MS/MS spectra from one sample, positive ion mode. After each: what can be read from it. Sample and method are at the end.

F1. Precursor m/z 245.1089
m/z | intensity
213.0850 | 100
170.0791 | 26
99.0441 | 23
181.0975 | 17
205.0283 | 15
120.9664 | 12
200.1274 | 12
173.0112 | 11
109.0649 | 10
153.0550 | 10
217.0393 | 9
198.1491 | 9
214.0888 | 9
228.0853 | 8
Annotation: Unassigned. tR 0.5 min.

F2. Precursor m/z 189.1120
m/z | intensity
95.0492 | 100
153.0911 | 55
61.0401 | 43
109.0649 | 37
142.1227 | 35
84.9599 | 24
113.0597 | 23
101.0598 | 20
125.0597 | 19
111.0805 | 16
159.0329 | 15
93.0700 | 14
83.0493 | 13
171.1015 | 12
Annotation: C9H17O4+; most likely C9H16O4 as [M+H]+. No structure assigned. Estimated probability 0.79. tR 0.5 min.
Fragment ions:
83.0493 C5H7O+
93.0700 C7H9+ (C2H8O4 lost)
95.0492 C6H7O+ (C3H10O3 lost)
101.0598 C5H9O2+ (C4H8O2 lost)
109.0649 C7H9O+ (C2H8O3 lost)
111.0805 C7H11O+ (C2H6O3 lost)
113.0597 C6H9O2+ (C3H8O2 lost)
125.0597 C7H9O2+ (C2H8O2 lost)
153.0911 C9H13O2+ (2 H2O lost)
171.1015 C9H15O3+ (H2O lost)

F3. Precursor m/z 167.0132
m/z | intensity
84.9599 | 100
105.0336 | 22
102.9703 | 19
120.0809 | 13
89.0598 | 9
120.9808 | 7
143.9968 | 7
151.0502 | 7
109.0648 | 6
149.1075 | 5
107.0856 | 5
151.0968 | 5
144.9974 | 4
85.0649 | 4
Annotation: Reads as inorganic or metal-containing ion. Estimated probability 0.80. tR 0.5 min.

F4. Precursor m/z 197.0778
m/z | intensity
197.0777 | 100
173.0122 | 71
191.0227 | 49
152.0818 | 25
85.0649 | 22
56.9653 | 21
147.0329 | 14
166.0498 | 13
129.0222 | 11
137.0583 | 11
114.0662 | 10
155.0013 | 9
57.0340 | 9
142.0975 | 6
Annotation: Tentative composition C8H14NaO4+. This scan alone may not settle the call. Some main peaks are unassigned, so the spectrum may be mixed. tR 0.5 min.

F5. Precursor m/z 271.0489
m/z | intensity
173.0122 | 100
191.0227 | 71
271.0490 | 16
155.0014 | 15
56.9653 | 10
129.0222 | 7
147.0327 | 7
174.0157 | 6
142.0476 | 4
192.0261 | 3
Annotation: Reads as metal adduct ion. Estimated probability 0.67. tR 0.5 min.

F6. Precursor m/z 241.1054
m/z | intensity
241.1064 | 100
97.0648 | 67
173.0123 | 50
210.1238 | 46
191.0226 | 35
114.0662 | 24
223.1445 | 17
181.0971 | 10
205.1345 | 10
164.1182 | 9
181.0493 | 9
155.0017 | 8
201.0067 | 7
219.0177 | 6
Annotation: Tentative composition C10H18NaO5+. This ion alone may not settle the call. tR 0.5 min.

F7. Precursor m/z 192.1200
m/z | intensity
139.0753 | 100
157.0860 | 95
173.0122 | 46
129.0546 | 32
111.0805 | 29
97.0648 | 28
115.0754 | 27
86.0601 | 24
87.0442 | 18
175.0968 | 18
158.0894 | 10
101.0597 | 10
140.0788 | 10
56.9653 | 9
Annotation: Unknown. tR 0.5 min.

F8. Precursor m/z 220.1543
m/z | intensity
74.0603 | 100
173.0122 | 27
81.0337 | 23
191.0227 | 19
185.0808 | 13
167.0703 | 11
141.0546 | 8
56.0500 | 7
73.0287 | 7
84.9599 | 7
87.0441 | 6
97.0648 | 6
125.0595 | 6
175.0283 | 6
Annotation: C10H22NO4+; most likely C10H21NO4 as [M+H]+. No structure assigned. This scan alone may not settle the call. Estimated probability 0.91. tR 0.5 min.
Fragment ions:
56.0500 C3H6N+
73.0287 C3H5O2+
74.0603 C3H8NO+
81.0337 C5H5O+
87.0441 C4H7O2+
97.0648 C6H9O+
125.0595 C7H9O2+ (C3H13NO2 lost)

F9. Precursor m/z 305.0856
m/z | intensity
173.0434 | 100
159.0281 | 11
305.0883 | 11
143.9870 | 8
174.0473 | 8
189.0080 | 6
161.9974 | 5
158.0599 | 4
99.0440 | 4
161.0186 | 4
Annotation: C11H14N4NaO5+; most likely C11H14N4O5 as [M+Na]+. No structure assigned. Estimated probability 0.85. tR 0.5 min.
Possible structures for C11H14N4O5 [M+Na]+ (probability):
1-Methylinosine, Cn1cnc2c(ncn2C2OC(CO)C(O)C2O)c1=O (0.07)
6-O-methylinosine, COc1ncnc2c1ncn2C1OC(CO)C(O)C1O (0.03)
something else (0.90)
Fragment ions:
158.0599 C10H8NO+
159.0281 C5H4N4NaO+
173.0434 C6H6N4NaO+
305.0883 C11H14N4NaO5+ precursor

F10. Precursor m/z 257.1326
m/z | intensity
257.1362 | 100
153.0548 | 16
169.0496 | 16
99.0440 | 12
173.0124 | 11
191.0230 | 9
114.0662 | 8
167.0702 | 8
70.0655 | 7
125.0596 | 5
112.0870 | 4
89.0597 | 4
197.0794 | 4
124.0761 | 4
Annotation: Fragments with one fitting formula: 89.0597 C4H9O2+, 70.0655 C4H8N+. Often a marker: 89.0597 (polyethylene glycol unit), 70.0655 (proline immonium); isomers are possible. tR 0.5 min.

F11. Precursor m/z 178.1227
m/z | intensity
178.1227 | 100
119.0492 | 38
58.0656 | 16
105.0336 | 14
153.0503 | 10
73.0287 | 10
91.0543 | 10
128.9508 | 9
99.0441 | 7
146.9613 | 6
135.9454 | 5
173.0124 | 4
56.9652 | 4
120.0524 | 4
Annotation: Tentatively trimethyl(phenacyl)azanium, C[N+](C)(C)CC(=O)c1ccccc1 or a related isomer (C11H16NO, [M]+). Estimated probability 0.51. tR 0.5 min.
Possible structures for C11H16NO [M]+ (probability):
trimethyl(phenacyl)azanium, C[N+](C)(C)CC(=O)c1ccccc1 (0.50)
something else (0.50)
Fragment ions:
58.0656 C3H8N+
91.0543 C7H7+ (C4H9NO lost)
105.0336 C7H5O+ (C4H11N lost)
119.0492 C8H7O+ (C3H9N lost)
178.1227 C11H16NO+ precursor

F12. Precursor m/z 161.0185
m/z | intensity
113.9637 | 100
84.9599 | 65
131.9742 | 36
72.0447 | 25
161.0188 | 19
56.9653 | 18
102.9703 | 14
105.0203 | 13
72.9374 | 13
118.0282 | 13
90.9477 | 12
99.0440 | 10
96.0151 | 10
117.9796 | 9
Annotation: Unassigned. tR 0.5 min.

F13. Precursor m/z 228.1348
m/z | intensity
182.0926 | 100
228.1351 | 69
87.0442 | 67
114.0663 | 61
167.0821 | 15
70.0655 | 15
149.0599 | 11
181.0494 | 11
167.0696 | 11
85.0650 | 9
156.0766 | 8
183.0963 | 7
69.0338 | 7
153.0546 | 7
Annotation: Tentative composition C10H18N3O3+. This spectrum alone may not be enough to confirm it. Estimated probability 0.56. tR 0.5 min.
Fragment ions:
69.0338 C4H5O+
70.0655 C4H8N+
85.0650 C5H9O+
87.0442 C4H7O2+
114.0663 C4H8N3O+
149.0599 C9H9O2+ (CH9N3O lost)
153.0546 C8H9O3+ (C2H9N3 lost)
156.0766 C6H10N3O2+ (C4H8O lost)
167.0696 C9H11O3+ (CH7N3 lost)
167.0821 C8H11N2O2+ (C2H7NO lost)
182.0926 C8H12N3O2+ (C2H6O lost)
228.1351 C10H18N3O3+ precursor

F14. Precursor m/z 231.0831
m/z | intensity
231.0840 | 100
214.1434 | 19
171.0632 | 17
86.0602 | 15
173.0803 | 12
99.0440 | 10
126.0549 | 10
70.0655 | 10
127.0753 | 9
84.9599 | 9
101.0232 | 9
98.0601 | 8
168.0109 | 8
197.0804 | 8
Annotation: Neutral losses: C2H4O2 to 171.0632. tR 0.6 min.

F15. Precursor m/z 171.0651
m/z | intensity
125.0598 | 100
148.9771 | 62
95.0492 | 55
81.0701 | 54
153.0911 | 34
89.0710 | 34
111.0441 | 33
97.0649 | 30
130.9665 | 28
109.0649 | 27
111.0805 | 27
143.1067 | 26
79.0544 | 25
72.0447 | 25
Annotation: C8H11O4+; most likely C8H10O4 as [M+H]+. No structure assigned. Estimated probability 0.86. tR 0.6 min.
Fragment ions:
79.0544 C6H7+ (C2H4O4 lost)
81.0701 C6H9+ (C2H2O4 lost)
95.0492 C6H7O+ (C2H4O3 lost)
97.0649 C6H9O+ (C2H2O3 lost)
109.0649 C7H9O+ (CH2O3 lost)
111.0441 C6H7O2+ (C2H4O2 lost)
125.0598 C7H9O2+ (CH2O2 lost)

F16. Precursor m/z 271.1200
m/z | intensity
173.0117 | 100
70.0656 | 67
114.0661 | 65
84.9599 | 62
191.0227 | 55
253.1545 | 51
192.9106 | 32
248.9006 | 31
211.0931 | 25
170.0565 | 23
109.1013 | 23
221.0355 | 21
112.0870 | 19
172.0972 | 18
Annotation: Fragments with one fitting formula: 109.1013 C8H13+, 70.0656 C4H8N+. Often a marker: 70.0656 (proline immonium); isomers are possible. tR 0.6 min.

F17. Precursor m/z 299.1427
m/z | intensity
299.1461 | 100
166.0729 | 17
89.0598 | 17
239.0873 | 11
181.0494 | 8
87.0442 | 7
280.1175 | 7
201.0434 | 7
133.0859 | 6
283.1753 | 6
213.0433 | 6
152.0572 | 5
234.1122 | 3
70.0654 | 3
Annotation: Fragments with one fitting formula: 89.0598 C4H9O2+, 87.0442 C4H7O2+, 70.0654 C4H8N+. Often a marker: 89.0598 (polyethylene glycol unit), 70.0654 (proline immonium); isomers are possible. tR 0.6 min.

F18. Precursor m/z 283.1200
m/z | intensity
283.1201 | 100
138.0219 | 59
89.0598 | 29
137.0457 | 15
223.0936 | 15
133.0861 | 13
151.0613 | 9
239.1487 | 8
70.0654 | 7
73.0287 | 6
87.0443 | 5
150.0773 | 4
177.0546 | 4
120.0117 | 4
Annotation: Fragments with one fitting formula: 89.0598 C4H9O2+, 87.0443 C4H7O2+, 73.0287 C3H5O2+, 70.0654 C4H8N+. Often a marker: 89.0598 (polyethylene glycol unit); isomers are possible. tR 0.6 min.

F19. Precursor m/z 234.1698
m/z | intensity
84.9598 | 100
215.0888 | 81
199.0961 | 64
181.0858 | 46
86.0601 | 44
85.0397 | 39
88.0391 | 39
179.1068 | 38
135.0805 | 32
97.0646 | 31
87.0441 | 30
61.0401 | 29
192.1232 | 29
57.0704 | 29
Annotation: Tentative composition C11H24NO4+. This scan alone may not settle the call. Estimated probability 0.84. tR 0.6 min.
Fragment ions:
57.0704 C4H9+
87.0441 C4H7O2+
97.0646 C6H9O+
135.0805 C9H11O+ (C2H13NO3 lost)
192.1232 C8H18NO4+ (C3H6 lost)

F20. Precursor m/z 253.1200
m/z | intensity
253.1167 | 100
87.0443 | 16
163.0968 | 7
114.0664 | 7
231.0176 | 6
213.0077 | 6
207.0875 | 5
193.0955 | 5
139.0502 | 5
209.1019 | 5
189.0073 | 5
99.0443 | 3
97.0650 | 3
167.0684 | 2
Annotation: Tentative composition C12H17N2O4+. This scan alone may not settle the call. Estimated probability 0.72. tR 0.6 min.
Fragment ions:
87.0443 C4H7O2+
97.0650 C6H9O+
99.0443 C5H7O2+
139.0502 C6H7N2O2+
207.0875 C11H13NO3+•
253.1167 C12H17N2O4+ precursor

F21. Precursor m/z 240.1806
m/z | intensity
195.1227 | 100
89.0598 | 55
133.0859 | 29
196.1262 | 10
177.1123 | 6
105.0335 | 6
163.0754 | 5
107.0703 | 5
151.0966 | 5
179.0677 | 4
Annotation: Likely 3,6,9,12-Tetraoxatetradecan-1-ol, CCOCCOCCOCCOCCO (C10H22O5, [M+NH4]+). Estimated probability 0.73. tR 0.6 min.
Possible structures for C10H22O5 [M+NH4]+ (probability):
3,6,9,12-Tetraoxatetradecan-1-ol, CCOCCOCCOCCOCCO (0.73)
something else (0.27)
Fragment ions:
89.0598 C4H9O2+
107.0703 C4H11O3+ from *OCCOCCO
151.0966 C6H15O4+ from *OCCOCCOCCO
177.1123 C8H17O4+ (C2H9NO lost)
195.1227 C8H19O5+ (C2H7N lost)

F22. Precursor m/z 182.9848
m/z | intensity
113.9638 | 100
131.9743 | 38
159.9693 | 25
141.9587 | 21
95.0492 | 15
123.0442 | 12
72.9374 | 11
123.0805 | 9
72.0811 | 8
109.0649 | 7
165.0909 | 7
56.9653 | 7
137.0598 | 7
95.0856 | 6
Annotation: Probably not a sample metabolite as such: iron adduct ion, FeC5H7N2O2+. This scan alone may not settle the call. Estimated probability 0.92. tR 0.6 min.

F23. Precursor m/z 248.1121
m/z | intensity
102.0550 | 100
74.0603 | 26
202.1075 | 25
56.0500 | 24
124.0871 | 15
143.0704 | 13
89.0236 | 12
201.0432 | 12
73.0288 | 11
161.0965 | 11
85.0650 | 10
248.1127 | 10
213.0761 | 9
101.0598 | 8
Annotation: Tentative composition C10H18NO6+. Likely class: Carboxylic acids and derivatives. Estimated probability 0.69. tR 0.6 min.
Fragment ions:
56.0500 C3H6N+
73.0288 C3H5O2+
74.0603 C3H8NO+
85.0650 C5H9O+
89.0236 C3H5O3+
101.0598 C5H9O2+
102.0550 C4H8NO2+
143.0704 C7H11O3+
202.1075 C9H16NO4+ (CH2O2 lost)
213.0761 C10H13O5+ (H2O + NH3 lost)
248.1127 C10H18NO6+ precursor

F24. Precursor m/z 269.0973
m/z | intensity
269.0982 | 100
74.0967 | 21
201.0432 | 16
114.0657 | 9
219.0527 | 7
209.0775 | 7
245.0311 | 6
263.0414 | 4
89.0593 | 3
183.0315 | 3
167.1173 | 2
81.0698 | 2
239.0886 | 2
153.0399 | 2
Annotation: Tentative composition C11H18NaO6+. This scan alone may not settle the call. tR 0.6 min.

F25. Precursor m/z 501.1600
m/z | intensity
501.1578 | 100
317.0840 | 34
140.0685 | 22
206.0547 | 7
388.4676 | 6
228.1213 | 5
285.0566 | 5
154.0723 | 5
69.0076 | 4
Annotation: C20H30NaO13+; most likely C20H30O13 as [M+Na]+. No structure assigned. This scan alone may not settle the call. Estimated probability 0.91. tR 0.6 min.
Fragment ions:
206.0547 C9H11NaO4+•
285.0566 C10H14NaO8+
317.0840 C11H18NaO9+
501.1578 C20H30NaO13+ precursor

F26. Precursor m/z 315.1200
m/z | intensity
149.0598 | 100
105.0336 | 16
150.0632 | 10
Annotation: [M+H]+ of C18H18O5; best candidate, uncertain: Diethylene glycol dibenzoate, O=C(OCCOCCOC(=O)c1ccccc1)c1ccccc1. This scan alone may not settle the call. Estimated probability 0.56. tR 0.6 min.
Possible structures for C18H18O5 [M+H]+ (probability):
Diethylene glycol dibenzoate, O=C(OCCOCCOC(=O)c1ccccc1)c1ccccc1 (0.56)
something else (0.44)
Fragment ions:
105.0336 C7H5O+
149.0598 C9H9O2+

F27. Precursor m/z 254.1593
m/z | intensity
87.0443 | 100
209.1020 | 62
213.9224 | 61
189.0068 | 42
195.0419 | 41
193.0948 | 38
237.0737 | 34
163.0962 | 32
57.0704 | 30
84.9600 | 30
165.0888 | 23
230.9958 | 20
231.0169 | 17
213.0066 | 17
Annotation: Tentative composition C10H24NO6+. Estimated probability 0.85. tR 0.6 min.
Fragment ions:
57.0704 C4H9+
87.0443 C4H7O2+
163.0962 C7H15O4+ (C3H9NO2 lost)
209.1020 C8H17O6+ (C2H7N lost)

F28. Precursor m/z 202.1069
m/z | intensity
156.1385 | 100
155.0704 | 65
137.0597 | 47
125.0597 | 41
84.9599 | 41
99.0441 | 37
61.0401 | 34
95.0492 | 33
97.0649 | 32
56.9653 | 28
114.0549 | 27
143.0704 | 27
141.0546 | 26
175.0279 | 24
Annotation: Tentative composition C9H16NO4+. Estimated probability 0.76. tR 0.6 min.
Fragment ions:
95.0492 C6H7O+
97.0649 C6H9O+
99.0441 C5H7O2+
125.0597 C7H9O2+ (C2H7NO2 lost)
137.0597 C8H9O2+ (CH7NO2 lost)
141.0546 C7H9O3+ (C2H7NO lost)
143.0704 C7H11O3+ (C2H5NO lost)
155.0704 C8H11O3+ (CH5NO lost)

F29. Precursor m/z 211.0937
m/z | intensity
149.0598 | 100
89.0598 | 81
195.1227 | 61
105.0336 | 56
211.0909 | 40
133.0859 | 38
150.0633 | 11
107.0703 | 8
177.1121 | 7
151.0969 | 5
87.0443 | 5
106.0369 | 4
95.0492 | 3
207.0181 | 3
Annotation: C9H16NaO4+; most likely C9H16O4 as [M+Na]+. No structure assigned. This ion alone may not settle the call. Estimated probability 0.76. tR 0.6 min.
Fragment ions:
87.0443 C4H7O2+
89.0598 C4H9O2+
105.0336 C7H5O+
107.0703 C4H11O3+
133.0859 C6H13O3+ (C3H3NaO lost)
151.0969 C6H15O4+ (C3HNa lost)

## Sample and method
Sample origin: Homo sapiens
MS platform: Q Exactive
Material: oral cavity swab
Method: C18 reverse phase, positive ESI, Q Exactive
Time: day 6
Extract: ethanol-water (9:1)
Repository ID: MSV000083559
